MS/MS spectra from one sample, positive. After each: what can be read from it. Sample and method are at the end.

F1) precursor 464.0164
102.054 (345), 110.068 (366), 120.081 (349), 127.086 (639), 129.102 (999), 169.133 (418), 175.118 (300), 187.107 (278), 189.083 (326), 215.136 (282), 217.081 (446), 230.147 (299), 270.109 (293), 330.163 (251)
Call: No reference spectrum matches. No confident formula. Fragments with one fitting formula: 127.086 C6H11N2O+, 102.054 C4H8NO2+. It comes off at 4.5 min.

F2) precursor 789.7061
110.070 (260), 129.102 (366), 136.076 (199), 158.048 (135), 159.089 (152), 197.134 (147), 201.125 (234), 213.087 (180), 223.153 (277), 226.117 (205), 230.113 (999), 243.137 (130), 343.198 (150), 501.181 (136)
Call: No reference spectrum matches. No confident formula. Fragments with one fitting formula: 136.076 C8H10NO+, 110.070 C5H8N3+. It comes off at 5.1 min.

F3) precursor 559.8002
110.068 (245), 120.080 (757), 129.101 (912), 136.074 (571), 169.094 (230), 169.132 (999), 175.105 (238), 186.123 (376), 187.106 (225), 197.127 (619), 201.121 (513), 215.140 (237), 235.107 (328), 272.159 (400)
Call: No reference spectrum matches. No confident formula. It comes off at 4.1 min.

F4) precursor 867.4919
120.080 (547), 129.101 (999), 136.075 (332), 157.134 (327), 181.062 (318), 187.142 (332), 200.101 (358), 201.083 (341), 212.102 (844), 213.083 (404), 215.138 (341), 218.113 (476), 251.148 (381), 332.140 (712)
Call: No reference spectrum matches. No confident formula. It comes off at 5.3 min.

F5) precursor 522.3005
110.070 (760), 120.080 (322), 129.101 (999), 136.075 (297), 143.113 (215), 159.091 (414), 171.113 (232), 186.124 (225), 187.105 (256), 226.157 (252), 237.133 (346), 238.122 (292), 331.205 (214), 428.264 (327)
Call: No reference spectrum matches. No confident formula. It comes off at 4.5 min.

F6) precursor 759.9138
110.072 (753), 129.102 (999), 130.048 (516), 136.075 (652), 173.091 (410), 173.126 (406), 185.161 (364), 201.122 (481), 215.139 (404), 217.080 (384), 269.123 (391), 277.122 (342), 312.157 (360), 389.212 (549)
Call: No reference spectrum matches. No confident formula. Fragments with one fitting formula: 173.091 C7H13N2O3+. It comes off at 5.0 min.

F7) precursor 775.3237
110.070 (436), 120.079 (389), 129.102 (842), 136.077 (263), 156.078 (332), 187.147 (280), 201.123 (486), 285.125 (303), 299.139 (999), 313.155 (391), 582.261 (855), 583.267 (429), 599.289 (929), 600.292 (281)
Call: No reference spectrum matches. No confident formula. Mass differences fit C6H8O6 to 599.289. It comes off at 5.1 min.

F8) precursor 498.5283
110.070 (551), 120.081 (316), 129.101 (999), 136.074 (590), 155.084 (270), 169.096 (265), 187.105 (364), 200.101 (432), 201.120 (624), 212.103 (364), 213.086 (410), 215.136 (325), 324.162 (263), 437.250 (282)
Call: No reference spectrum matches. No confident formula. It comes off at 4.2 min.

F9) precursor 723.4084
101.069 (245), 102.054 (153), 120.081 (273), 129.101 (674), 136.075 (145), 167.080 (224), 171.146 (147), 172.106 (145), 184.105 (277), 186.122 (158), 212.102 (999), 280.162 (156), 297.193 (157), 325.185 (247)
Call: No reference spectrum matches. No confident formula. Fragments with one fitting formula: 102.054 C4H8NO2+. It comes off at 5.2 min.

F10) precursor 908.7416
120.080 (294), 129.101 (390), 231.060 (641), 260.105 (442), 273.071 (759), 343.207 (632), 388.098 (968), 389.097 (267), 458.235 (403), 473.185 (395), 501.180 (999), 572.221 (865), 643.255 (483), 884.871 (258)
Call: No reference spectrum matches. No confident formula. It comes off at 5.2 min.

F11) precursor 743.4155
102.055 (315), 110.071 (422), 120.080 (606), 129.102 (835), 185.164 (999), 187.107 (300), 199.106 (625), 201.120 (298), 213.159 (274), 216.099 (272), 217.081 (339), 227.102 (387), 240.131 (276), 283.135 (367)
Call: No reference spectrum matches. No confident formula. Fragments with one fitting formula: 102.055 C4H8NO2+. It comes off at 5.0 min.

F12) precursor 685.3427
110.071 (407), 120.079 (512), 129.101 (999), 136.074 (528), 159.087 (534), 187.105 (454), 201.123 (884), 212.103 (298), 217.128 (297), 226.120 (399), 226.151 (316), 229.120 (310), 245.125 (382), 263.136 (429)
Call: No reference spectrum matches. No confident formula. It comes off at 5.0 min.

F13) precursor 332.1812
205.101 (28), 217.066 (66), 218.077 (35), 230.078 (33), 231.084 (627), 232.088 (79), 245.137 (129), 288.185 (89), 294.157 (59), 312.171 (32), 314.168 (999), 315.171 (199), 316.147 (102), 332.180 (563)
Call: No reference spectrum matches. Candidate ion formulas, none certain: C20H24F2NO+, score 0.09. Mass differences fit H2O to 314.168. It comes off at 4.3 min.

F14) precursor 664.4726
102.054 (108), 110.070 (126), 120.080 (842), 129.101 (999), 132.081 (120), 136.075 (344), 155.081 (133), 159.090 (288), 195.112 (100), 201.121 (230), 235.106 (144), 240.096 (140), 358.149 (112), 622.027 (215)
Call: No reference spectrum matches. No confident formula. Fragments with one fitting formula: 132.081 C9H10N+, 102.054 C4H8NO2+. It comes off at 5.3 min.

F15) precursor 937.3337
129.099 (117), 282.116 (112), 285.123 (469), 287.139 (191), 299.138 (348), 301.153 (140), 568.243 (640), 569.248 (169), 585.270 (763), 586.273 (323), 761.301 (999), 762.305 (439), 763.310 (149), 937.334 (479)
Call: Best ion formula, uncertain: C45H53N4O18+. Estimated probability 0.66. It comes off at 4.8 min.
Ranked candidates for C45H52N4O18 [M+H]+: Bilirubin diglucuronide, C=CC1=C(C)C(=Cc2[nH]c(Cc3[nH]c(C=C4NC(=O)C(C)=C4C=C)c(C)c3CCC(=O)OC3OC(C(=O)O)C(O)C(O)C3O)c(CCC(=O)OC3OC(C(=O)O)C(O)C(O)C3O)c2C)NC1=O (0.34); C=CC1=C(C)C(=CC2=NC(Cc3[nH]c(C=C4NC(=O)C(C)=C4C=C)c(C)c3CCC(=O)OC3OC(C(=O)O)C(O)C(O)C3O)C(CCC(=O)OC3OC(C(=O)O)C(O)C(O)C3O)=C2C)NC1=O (0.07); something else (0.59)
Assigned peaks: 282.116 C10H20NO8+; 285.123 C16H17N2O3+; 287.139 C16H19N2O3+; 299.138 C17H19N2O3+; 301.153 C17H21N2O3+; 937.334 C45H53N4O18+ (precursor)

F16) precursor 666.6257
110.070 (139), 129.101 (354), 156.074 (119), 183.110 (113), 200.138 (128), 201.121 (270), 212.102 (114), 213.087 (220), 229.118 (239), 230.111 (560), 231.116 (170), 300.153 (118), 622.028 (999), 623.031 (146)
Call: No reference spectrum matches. No confident formula. Fragments with one fitting formula: 110.070 C5H8N3+. It comes off at 4.9 min.

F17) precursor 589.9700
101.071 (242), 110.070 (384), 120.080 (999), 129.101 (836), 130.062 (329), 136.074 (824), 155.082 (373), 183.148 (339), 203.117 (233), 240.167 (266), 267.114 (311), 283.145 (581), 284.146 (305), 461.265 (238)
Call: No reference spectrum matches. No confident formula. Fragments with one fitting formula: 101.071 C4H9N2O+. It comes off at 4.9 min.

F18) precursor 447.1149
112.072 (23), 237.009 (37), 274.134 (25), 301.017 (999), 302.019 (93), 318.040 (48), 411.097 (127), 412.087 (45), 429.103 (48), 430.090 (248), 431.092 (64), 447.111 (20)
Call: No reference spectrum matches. Candidate ion formulas, none certain: C16H23N4O9S+, score 0.13. It comes off at 5.1 min.

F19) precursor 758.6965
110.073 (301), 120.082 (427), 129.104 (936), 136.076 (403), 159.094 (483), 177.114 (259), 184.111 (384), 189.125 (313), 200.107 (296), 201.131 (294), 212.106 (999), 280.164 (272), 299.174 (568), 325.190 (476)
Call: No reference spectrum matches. No confident formula. Fragments with one fitting formula: 136.076 C8H10NO+. It comes off at 5.3 min.

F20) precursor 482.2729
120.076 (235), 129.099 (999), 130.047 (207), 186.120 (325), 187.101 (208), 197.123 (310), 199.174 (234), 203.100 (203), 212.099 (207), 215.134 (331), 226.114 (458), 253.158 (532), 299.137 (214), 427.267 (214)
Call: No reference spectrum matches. No confident formula. It comes off at 4.6 min.

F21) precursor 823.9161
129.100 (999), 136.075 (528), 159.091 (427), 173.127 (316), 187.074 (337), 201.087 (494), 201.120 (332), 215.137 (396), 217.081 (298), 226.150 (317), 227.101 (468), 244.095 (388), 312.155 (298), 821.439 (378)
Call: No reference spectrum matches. No confident formula. Fragments with one fitting formula: 159.091 C10H11N2+, 136.075 C8H10NO+. It comes off at 4.9 min.

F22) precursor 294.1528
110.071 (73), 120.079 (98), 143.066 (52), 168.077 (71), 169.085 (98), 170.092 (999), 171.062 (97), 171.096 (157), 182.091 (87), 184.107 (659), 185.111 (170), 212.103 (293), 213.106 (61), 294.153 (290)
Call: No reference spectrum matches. Candidate ion formulas, none certain: C12H24NO7+, score 0.12. It comes off at 4.0 min.

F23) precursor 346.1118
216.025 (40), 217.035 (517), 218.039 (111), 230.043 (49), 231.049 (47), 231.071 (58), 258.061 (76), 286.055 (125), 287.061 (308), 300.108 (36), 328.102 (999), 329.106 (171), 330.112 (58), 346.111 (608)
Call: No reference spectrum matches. No confident formula. It comes off at 4.5 min.

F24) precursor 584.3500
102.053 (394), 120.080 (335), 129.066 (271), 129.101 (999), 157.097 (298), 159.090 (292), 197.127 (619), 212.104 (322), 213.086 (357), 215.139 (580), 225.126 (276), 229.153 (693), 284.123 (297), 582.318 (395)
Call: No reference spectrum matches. No confident formula. Fragments with one fitting formula: 102.053 C4H8NO2+. It comes off at 4.9 min.

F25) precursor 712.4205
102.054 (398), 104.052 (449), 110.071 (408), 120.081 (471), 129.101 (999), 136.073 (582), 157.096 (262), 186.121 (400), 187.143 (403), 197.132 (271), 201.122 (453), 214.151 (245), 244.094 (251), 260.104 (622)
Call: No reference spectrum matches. No confident formula. Fragments with one fitting formula: 102.054 C4H8NO2+. It comes off at 5.3 min.

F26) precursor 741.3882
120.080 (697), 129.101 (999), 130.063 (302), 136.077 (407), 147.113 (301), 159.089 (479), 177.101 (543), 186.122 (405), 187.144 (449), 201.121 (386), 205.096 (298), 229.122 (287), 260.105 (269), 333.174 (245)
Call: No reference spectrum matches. No confident formula. It comes off at 5.2 min.

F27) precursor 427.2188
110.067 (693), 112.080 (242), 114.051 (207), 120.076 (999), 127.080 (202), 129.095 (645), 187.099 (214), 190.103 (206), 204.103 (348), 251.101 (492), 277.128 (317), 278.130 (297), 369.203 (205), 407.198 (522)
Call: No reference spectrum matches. No confident formula. It comes off at 4.1 min.

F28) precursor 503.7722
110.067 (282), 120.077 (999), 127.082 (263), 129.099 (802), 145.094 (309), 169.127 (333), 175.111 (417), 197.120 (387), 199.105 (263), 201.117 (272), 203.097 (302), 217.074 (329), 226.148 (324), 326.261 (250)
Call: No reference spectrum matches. No confident formula. It comes off at 4.7 min.

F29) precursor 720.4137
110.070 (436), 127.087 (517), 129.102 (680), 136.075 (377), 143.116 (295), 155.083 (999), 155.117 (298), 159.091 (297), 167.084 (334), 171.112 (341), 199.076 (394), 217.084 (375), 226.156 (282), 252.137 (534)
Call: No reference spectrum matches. No confident formula. Fragments with one fitting formula: 127.087 C6H11N2O+, 110.070 C5H8N3+. It comes off at 4.8 min.

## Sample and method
Organism or sample type: Homo sapiens
Instrument: maXis
Preparation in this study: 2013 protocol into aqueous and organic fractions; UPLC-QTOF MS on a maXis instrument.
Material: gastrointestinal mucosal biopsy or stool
Method: aqueous extract, maXis
Data set: Human dataset
